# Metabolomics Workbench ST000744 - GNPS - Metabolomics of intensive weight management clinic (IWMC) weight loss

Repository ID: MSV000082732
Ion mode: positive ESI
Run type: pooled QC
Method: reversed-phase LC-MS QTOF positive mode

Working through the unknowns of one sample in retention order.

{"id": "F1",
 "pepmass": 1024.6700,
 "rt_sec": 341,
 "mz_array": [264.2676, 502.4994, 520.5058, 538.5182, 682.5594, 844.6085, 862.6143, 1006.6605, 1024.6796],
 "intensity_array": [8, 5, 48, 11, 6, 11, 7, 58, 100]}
Tentatively iGb3Cer d18:1/16:0, CCCCCCCCCCCCCC=CC(O)C(COC1OC(CO)C(OC2OC(CO)C(O)C(OC3OC(CO)C(O)C(O)C3O)C2O)C(O)C1O)NC(=O)CCCCCCCCCCCCCCC or a related isomer (C52H97NO18, [M+H]+). (p = 0.53).
Ranked candidates for C52H97NO18 [M+H]+: CCCCCCCCCCCCCC=CC(O)C(COC1OC(CO)C(OC2OC(CO)C(OC3OC(CO)C(O)C(O)C3O)C(O)C2O)C(O)C1O)NC(=O)CCCCCCCCCCCCCCC (0.27) | iGb3Cer d18:1/16:0, CCCCCCCCCCCCCC=CC(O)C(COC1OC(CO)C(OC2OC(CO)C(O)C(OC3OC(CO)C(O)C(O)C3O)C2O)C(O)C1O)NC(=O)CCCCCCCCCCCCCCC (0.07) | CCCCCCCCCCCCCC=CC(O)C(COC1OC(COC2OC(COC3OC(CO)C(O)C(O)C3O)C(O)C(O)C2O)C(O)C(O)C1O)NC(=O)CCCCCCCCCCCCCCC (0.04) | none of these (0.62)
Peak formulas, by exact mass: 264.2676 C18H34N+ | 502.4994 C34H64NO+ | 682.5594 C40H76NO7+ | 862.6143 C42H88NO16+ | 1006.6605 C52H96NO17+ loss of H2O | 1024.6796 precursor

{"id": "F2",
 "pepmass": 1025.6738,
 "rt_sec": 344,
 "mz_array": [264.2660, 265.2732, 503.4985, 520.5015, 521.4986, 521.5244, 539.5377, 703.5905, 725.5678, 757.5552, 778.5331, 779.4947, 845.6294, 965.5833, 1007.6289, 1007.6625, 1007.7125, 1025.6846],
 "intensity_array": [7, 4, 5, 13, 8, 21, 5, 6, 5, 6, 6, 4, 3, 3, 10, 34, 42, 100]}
Best ion formula, uncertain: C52H98NO18+. What was isolated is the M+1 isotope of that ion.

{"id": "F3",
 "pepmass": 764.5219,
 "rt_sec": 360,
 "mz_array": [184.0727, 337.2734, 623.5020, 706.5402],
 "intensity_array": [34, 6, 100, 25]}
The ion is C43H75NO8P+.

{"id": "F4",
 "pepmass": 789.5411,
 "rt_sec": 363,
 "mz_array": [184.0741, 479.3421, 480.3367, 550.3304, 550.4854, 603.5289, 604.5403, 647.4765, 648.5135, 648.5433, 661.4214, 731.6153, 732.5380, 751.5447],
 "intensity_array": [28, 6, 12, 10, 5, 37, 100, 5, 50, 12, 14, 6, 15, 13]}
Best ion formula, uncertain: C46H78O8P+. This ion alone may not settle the call. (p = 0.87).
Peak formulas, by exact mass: 184.0741 C9H12O4+• | 480.3367 C28H49O4P+• | 604.5403 C39H72O4+• | 647.4765 C39H68O5P+ | 661.4214 C38H62O7P+

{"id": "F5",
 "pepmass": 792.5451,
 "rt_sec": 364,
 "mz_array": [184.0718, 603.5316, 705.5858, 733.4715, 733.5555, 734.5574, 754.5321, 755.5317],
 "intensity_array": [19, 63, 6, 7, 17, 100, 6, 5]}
Best ion formula, uncertain: C43H80NNaO8P+.

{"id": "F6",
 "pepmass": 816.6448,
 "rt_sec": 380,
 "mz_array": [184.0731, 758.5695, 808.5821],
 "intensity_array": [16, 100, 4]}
C46H91NO8P+; most likely C46H90NO8P as [M+H]+. No structure assigned. Likely class: Glycerophospholipids. (p = 0.70).
Peak formulas, by exact mass: 184.0731 C5H15NO4P+ | 758.5695 C42H81NO8P+ loss of C4H10

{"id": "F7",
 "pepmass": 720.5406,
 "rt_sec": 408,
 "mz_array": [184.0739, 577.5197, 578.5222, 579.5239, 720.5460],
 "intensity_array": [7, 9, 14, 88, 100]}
Best ion formula, uncertain: C39H77NO8P+. What was isolated is the M+2 isotope of that ion. (p = 0.65)

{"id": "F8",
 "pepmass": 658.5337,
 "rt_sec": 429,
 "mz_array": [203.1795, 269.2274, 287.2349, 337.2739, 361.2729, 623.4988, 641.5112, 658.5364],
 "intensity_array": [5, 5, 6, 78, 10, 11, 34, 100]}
Best ion formula, uncertain: C41H72NO5+.
Peak formulas, by exact mass: 203.1795 C15H23+ | 269.2274 C20H29+ | 337.2739 C21H37O3+ | 361.2729 C23H37O3+ | 641.5112 C41H69O5+ loss of NH3 | 658.5364 precursor

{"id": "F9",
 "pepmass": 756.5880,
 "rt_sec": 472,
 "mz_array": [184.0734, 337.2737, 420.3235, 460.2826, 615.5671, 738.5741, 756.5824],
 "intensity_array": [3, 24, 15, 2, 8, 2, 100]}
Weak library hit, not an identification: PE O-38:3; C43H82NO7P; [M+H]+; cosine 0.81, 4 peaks. Ranked ion formulas (unconfirmed): C50H78NO4+, score 0.21; C41H84NNaO7P+, score 0.10. Losses from the precursor: C2H8NO4P to 615.5671.

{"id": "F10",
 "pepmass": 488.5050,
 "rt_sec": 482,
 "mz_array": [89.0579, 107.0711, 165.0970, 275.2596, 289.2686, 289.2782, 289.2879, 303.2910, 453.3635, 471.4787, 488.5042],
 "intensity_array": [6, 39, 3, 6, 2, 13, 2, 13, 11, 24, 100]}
Losses from the precursor: NH3 to 471.4787. Small ions: 107.0711 C4H11O3+.

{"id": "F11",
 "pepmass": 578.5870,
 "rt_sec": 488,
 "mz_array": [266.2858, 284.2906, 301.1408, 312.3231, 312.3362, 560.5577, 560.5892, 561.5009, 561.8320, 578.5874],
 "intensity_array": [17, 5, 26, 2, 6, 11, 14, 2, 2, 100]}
The ion is C38H76NO2+. A better scan would help confirm this.

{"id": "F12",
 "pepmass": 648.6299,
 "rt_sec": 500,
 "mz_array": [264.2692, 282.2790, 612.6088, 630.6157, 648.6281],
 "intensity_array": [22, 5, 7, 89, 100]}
Tentatively the lipid Cer 42:2;O2 (C42H81NO3, [M+H]+). (p = 0.55).
Peak formulas, by exact mass: 264.2692 C18H34N+ | 282.2790 C18H36NO+ | 612.6088 C42H78NO+ loss of 2 H2O | 630.6157 C42H80NO2+ loss of H2O | 648.6281 precursor

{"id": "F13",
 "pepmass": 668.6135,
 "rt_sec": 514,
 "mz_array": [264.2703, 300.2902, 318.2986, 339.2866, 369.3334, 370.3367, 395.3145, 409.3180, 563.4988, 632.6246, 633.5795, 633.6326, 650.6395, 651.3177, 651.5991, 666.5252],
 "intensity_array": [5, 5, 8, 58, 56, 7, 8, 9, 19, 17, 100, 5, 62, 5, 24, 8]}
Best ion formula, uncertain: C41H82NO5+. The call may need more than this one scan.

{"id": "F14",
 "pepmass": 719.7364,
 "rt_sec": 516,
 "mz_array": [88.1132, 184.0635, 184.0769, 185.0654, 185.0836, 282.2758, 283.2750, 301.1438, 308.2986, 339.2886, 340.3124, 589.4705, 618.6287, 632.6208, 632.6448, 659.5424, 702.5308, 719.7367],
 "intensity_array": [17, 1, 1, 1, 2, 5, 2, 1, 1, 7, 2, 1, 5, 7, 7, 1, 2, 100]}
Ranked ion formulas (unconfirmed): C47H95N2O2+, score 0.10. Small ions: 88.1132 C5H14N+.

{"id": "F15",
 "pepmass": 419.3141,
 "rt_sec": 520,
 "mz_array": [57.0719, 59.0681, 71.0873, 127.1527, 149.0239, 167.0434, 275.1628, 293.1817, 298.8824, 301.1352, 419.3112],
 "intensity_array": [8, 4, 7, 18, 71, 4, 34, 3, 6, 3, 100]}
Ranked ion formulas (unconfirmed): C26H43O4+, score 0.33.

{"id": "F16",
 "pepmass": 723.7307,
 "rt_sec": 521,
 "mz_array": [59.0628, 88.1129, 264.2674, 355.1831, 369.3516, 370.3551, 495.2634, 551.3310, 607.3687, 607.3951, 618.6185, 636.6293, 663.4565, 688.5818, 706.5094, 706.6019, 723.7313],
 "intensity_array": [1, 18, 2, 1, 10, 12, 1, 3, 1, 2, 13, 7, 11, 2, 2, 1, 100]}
Ranked ion formulas (unconfirmed): C46H95N2O3+, score 0.22. Small ions: 88.1129 C5H14N+.

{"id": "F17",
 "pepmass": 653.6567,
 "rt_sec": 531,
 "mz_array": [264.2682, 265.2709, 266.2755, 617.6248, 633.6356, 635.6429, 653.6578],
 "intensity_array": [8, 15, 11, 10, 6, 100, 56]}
Ranked ion formulas (unconfirmed): C41H85N2O3+, score 0.83. If right, neutral C41H84N2O3, [M+H]+. Assuming C41H85N2O3+: main product ions: 635.6429 C41H83N2O2+, 264.2682 C18H34N+.

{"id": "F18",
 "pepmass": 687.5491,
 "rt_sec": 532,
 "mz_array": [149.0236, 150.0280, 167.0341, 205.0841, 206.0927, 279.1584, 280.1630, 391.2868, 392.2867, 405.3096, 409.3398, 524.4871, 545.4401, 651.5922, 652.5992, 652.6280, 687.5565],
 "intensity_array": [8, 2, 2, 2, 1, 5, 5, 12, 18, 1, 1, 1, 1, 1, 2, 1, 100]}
Best ion formula, uncertain: C41H76NaO6+. This ion alone may not settle the call. (p = 0.50).
Peak formulas, by exact mass: 149.0236 C8H5O3+ | 167.0341 C8H7O4+ | 205.0841 C10H14NaO3+ | 391.2868 C24H39O4+ | 687.5565 precursor

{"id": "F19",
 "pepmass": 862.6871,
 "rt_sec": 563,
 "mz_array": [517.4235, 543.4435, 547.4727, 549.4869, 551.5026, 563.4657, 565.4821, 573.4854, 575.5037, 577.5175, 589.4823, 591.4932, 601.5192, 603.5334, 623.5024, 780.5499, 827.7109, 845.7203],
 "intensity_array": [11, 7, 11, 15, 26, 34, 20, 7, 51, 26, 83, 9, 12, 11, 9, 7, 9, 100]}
The ion is C55H92NO6+. Likely class: Glycerolipids. (p = 0.94).
Peak formulas, by exact mass: 517.4235 C33H57O4+ | 547.4727 C35H63O4+ | 549.4869 C35H65O4+ | 551.5026 C35H67O4+ | 563.4657 C35H63O5+ | 565.4821 C35H65O5+ | 573.4854 C37H65O4+ | 575.5037 C37H67O4+ | 577.5175 C37H69O4+ | 589.4823 C37H65O5+ | 601.5192 C39H69O4+ | 603.5334 C39H71O4+ | 623.5024 C41H67O4+

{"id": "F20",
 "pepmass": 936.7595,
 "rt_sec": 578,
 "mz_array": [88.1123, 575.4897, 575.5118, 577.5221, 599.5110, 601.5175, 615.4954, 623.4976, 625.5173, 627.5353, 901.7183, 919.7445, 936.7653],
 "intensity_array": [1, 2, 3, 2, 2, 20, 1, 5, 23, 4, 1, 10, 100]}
Best ion formula, uncertain: C59H102NO7+.
Peak formulas, by exact mass: 575.4897 C33H67O7+ | 601.5175 C39H69O4+ | 615.4954 C39H67O5+ | 625.5173 C41H69O4+ | 627.5353 C41H71O4+ | 919.7445 C59H99O7+ loss of NH3 | 936.7653 precursor

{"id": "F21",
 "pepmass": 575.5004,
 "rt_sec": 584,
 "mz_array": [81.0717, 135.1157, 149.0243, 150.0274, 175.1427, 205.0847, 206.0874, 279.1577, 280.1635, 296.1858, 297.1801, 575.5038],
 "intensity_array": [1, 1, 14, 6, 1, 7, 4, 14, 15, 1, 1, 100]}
Ranked ion formulas (unconfirmed): C35H68NaO4+, score 0.08.

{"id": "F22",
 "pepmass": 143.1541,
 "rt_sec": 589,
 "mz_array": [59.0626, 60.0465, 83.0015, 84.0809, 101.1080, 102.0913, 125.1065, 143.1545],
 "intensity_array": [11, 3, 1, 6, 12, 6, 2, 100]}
C8H19N2+; most likely C8H18N2 as [M+H]+. No structure assigned.

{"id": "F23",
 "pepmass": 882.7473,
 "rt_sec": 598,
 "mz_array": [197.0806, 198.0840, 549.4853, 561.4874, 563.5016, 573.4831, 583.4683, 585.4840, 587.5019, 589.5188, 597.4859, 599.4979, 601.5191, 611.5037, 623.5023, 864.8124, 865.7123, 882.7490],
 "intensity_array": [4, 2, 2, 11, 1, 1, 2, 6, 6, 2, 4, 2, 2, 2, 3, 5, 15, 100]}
The ion is C56H100NO6+. Likely class: Glycerolipids. (p = 0.93).
Peak formulas, by exact mass: 197.0806 C10H13O4+ | 549.4853 C35H65O4+ | 561.4874 C36H65O4+ | 563.5016 C36H67O4+ | 583.4683 C38H63O4+ | 585.4840 C38H65O4+ | 587.5019 C38H67O4+ | 589.5188 C38H69O4+ | 597.4859 C39H65O4+ | 601.5191 C39H69O4+ | 611.5037 C40H67O4+ | 623.5023 C41H67O4+ | 882.7490 precursor

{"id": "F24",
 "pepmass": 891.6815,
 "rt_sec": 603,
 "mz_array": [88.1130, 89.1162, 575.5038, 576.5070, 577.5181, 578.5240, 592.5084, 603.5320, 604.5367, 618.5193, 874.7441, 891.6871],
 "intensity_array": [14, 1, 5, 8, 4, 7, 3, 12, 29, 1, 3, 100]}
Best ion formula, uncertain: C55H96KO6+.
Peak formulas, by exact mass: 575.5038 C37H67O4+ | 576.5070 C39H69K+• | 577.5181 C37H69O4+ | 603.5320 C39H71O4+ | 604.5367 C41H73K+• | 891.6871 precursor

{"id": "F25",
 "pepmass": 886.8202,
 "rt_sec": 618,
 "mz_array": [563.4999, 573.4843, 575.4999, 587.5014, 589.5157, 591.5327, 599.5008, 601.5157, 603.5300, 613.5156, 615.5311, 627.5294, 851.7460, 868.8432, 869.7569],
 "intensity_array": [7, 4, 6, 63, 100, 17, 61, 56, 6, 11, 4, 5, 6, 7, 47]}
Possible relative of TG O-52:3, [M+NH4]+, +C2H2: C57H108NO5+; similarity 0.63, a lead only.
